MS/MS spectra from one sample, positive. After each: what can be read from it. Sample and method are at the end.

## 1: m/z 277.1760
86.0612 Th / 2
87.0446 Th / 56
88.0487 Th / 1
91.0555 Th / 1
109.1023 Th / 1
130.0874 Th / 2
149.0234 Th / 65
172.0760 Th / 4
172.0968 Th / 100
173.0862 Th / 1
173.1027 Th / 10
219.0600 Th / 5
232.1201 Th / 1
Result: Ion formula probably C12H25N2O5+. Confidence 0.90. Observed at 371 s.
Peaks: 87.0446 = C4H7O2+ loss of C8H18N2O3; 149.0234 = C8H5O3+ loss of C4H20N2O2; 172.0968 = C8H14NO3+ loss of C4H11NO2

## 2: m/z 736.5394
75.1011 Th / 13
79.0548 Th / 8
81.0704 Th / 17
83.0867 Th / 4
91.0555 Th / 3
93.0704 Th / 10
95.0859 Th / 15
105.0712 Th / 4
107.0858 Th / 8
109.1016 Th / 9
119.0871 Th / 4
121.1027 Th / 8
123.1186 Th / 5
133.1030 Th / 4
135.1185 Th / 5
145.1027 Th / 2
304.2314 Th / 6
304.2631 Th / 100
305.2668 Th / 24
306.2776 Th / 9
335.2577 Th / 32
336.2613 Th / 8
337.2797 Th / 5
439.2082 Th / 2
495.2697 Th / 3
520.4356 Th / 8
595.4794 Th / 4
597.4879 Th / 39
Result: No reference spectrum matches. No formula scored well. Fragments with one fitting formula: 109.1016 C8H13+, 107.0858 C8H11+, 95.0859 C7H11+, 93.0704 C7H9+, 81.0704 C6H9+, 79.0548 C6H7+. Observed at 360 s.

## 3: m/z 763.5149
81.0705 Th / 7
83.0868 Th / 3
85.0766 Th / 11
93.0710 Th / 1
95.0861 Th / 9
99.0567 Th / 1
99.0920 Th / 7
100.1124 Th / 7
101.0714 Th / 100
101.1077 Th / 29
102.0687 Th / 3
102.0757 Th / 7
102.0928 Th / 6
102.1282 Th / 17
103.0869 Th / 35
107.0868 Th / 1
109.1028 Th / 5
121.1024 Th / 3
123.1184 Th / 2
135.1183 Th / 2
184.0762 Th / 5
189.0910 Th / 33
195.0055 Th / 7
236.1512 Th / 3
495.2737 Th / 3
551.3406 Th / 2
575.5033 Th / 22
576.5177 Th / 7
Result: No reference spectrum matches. No formula scored well. Fragments with one fitting formula: 103.0869 C4H11N2O+, 102.1282 C6H16N+, 101.1077 C5H13N2+, 101.0714 C4H9N2O+, 100.1124 C6H14N+, 99.0920 C5H11N2+, 95.0861 C7H11+, 85.0766 C4H9N2+, 81.0705 C6H9+. Observed at 364 s.

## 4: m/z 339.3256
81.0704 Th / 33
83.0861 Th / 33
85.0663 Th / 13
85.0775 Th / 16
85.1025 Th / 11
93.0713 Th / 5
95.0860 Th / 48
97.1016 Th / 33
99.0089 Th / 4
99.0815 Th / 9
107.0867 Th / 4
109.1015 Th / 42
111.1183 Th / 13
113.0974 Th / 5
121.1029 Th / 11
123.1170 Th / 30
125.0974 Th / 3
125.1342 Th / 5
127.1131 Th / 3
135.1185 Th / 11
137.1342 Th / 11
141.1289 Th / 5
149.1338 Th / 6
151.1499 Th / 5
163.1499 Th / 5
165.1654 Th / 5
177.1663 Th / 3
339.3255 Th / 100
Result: Likely formula C22H42O2 ([M+H]+, ion C22H43O2+). Confidence 0.74. Observed at 355 s.
Peaks: 81.0704 = C6H9+; 83.0861 = C6H11+; 95.0860 = C7H11+; 97.1016 = C7H13+; 99.0815 = C6H11O+; 107.0867 = C8H11+; 109.1015 = C8H13+; 113.0974 = C7H13O+; 123.1170 = C9H15+; 125.0974 = C8H13O+; 127.1131 = C8H15O+; 149.1338 = C11H17+ loss of C11H26O2; 339.3255 = C22H43O2+ (precursor)

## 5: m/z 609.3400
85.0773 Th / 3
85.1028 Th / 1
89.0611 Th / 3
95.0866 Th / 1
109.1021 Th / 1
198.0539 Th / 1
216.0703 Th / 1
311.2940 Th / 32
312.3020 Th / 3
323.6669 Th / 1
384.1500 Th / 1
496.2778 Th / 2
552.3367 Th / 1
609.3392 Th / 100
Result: The ion is C34H50NaO8+. Another ion of the same compound would help confirm this. Observed at 363 s.

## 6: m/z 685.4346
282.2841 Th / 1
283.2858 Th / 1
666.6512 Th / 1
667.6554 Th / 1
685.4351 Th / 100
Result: The ion is C42H63NaO4P+. Another ion of the same compound would help confirm this. Observed at 362 s.

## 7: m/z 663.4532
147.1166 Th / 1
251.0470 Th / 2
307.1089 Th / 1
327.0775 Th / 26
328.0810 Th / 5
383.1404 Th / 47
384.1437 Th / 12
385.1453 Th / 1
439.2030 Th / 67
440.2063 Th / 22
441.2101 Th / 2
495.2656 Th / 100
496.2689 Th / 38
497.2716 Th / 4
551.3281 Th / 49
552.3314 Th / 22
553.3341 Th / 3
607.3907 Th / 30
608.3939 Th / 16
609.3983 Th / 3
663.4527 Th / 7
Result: The ion is C42H64O4P+. Observed at 359 s.

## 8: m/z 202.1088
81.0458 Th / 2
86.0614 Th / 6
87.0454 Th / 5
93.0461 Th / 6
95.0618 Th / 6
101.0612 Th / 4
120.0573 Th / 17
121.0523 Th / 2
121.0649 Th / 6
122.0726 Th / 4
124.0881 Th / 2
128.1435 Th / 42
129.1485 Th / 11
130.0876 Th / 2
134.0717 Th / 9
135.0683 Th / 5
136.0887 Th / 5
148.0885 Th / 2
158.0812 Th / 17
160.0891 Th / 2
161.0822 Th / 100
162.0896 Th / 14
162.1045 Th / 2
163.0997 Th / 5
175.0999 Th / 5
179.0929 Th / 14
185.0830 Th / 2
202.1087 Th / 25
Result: The ion is C10H12N5+. This scan alone may not settle the call. Confidence 0.97. Observed at 371 s.
Peaks: 122.0726 = C6H8N3+ loss of C4H4N2; 134.0717 = C7H8N3+ loss of C3H4N2; 161.0822 = C8H9N4+ loss of C2H3N; 162.0896 = C8H10N4+•; 202.1087 = C10H12N5+ (precursor)

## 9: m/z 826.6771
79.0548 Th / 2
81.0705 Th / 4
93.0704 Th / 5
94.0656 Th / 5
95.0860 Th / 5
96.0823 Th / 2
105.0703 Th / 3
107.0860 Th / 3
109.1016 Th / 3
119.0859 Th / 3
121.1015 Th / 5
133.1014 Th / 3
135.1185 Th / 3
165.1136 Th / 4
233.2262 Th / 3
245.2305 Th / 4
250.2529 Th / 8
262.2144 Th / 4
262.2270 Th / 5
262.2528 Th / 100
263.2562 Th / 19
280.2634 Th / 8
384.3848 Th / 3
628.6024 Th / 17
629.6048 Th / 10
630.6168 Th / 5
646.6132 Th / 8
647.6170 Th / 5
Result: The ion is C48H92NO9+. Observed at 363 s.

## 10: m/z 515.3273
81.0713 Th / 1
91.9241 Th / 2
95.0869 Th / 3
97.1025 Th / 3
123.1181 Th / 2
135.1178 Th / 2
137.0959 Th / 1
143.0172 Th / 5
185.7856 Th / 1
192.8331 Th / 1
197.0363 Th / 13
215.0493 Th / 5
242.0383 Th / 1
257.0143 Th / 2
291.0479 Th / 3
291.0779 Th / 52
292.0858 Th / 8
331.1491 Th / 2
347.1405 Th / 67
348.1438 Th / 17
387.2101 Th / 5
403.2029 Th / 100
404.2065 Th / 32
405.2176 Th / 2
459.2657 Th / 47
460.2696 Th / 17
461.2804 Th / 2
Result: Likely formula C31H47O4P ([M+H]+, ion C31H48O4P+). Observed at 357 s.

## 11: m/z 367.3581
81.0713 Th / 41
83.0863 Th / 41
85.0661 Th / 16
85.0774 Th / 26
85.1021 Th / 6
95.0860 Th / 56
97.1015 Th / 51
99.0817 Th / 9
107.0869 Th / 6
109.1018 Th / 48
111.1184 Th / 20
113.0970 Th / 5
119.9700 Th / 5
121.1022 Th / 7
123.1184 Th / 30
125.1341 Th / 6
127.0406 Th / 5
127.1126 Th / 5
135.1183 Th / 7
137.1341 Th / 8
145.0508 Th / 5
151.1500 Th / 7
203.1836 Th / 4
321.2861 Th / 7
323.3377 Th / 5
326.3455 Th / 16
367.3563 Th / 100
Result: Ion formula probably C24H47O2+. This scan alone may not settle the call. Confidence 0.87. Observed at 367 s.
Peaks: 83.0863 = C6H11+; 85.1021 = C6H13+; 95.0860 = C7H11+; 97.1015 = C7H13+; 99.0817 = C6H11O+; 109.1018 = C8H13+; 113.0970 = C7H13O+; 121.1022 = C9H13+; 127.1126 = C8H15O+; 367.3563 = C24H47O2+ (precursor)

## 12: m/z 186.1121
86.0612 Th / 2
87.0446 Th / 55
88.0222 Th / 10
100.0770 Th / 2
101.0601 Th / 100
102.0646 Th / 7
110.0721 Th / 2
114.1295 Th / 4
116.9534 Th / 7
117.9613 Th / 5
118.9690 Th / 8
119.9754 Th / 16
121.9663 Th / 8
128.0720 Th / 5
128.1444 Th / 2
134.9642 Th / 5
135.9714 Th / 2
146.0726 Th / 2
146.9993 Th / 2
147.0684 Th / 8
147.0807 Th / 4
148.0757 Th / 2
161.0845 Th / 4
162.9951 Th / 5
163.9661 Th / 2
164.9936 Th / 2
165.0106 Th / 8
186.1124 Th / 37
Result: The ion is C9H16NO3+. This scan alone may not settle the call. Confidence 0.97. Observed at 363 s.
Peaks: 87.0446 = C4H7O2+ loss of C5H9NO; 101.0601 = C5H9O2+ loss of C4H7NO; 128.0720 = C6H10NO2+ loss of C3H6O; 186.1124 = C9H16NO3+ (precursor)

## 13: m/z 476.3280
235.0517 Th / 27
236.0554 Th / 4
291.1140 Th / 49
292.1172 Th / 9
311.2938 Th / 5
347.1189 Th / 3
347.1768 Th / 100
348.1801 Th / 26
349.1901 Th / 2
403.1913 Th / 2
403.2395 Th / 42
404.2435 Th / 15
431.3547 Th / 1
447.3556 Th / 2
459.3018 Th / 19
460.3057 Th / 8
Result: Ion formula probably C28H47NO3P+. Observed at 365 s.

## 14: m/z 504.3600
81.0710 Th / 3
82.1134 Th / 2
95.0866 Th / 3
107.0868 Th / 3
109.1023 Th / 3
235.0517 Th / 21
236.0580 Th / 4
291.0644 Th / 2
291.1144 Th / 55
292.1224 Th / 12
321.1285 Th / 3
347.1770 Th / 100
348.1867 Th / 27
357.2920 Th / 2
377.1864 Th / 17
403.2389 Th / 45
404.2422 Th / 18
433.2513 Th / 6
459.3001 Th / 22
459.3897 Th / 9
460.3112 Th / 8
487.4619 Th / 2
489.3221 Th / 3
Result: Ion formula probably C32H46N3O2+. This scan alone may not settle the call. Confidence 0.71. Observed at 365 s.
Peaks: 291.1144 = C18H15N2O2+; 292.1224 = C18H16N2O2+•; 347.1770 = C22H23N2O2+ loss of C10H23N; 403.2389 = C26H31N2O2+ loss of C6H15N

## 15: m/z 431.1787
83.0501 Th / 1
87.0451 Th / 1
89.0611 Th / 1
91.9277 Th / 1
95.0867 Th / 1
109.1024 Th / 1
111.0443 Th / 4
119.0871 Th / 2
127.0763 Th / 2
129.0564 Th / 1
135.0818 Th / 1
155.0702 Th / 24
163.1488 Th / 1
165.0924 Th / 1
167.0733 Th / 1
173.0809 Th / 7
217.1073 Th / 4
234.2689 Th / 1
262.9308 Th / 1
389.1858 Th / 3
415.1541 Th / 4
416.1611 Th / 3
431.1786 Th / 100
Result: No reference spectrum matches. No formula scored well. Fragments with one fitting formula: 127.0763 C7H11O2+, 111.0443 C6H7O2+. Observed at 369 s.

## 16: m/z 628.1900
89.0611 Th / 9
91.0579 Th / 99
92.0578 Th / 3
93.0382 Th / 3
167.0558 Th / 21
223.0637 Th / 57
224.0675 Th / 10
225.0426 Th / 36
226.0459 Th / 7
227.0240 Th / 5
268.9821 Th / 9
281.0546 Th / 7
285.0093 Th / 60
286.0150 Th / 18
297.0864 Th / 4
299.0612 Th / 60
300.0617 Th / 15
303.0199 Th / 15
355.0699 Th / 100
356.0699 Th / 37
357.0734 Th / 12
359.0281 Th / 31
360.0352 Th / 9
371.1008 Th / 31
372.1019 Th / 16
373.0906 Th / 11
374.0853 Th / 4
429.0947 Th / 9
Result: Likely siloxane background ion. Confidence 0.95. Observed at 356 s.

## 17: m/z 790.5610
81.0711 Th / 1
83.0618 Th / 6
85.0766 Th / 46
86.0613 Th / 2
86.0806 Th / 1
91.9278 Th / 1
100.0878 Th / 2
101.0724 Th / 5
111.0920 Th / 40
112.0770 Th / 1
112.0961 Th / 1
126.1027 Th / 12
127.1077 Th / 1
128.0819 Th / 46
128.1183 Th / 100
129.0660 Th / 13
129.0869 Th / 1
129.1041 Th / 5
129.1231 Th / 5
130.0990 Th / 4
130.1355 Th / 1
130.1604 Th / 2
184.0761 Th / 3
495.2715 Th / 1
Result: Ion formula probably C42H81NO10P+. This scan alone may not settle the call. Observed at 363 s.

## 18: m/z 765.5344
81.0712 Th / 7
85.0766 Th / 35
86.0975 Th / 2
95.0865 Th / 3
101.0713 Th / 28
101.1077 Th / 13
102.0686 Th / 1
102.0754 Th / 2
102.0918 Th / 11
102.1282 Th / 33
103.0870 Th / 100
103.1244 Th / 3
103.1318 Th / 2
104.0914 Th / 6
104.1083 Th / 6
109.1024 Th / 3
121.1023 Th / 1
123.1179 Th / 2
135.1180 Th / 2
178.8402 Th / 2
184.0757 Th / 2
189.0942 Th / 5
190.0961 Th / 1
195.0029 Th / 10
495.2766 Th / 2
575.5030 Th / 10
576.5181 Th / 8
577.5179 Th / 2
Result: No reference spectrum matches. No formula scored well. Fragments with one fitting formula: 103.0870 C4H11N2O+, 102.1282 C6H16N+, 102.0918 C5H12NO+, 101.1077 C5H13N2+, 101.0713 C4H9N2O+, 85.0766 C4H9N2+. Observed at 358 s.

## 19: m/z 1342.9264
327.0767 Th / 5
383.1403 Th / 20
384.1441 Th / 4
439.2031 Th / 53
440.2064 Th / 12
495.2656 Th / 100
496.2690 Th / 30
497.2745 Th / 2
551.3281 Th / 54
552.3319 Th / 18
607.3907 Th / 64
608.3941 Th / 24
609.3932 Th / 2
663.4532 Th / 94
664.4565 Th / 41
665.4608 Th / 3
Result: Ion formula probably C84H130NO8P2+. Another ion of the same compound would help confirm this. Much of the strong signal is not assigned to this ion. Observed at 360 s.

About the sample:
Sample origin: Zea mays
Acquired on: Q-Exactive
Method: Q-Exactive LC-MS/MS
Health: healthy
Study: 3D-Maize I
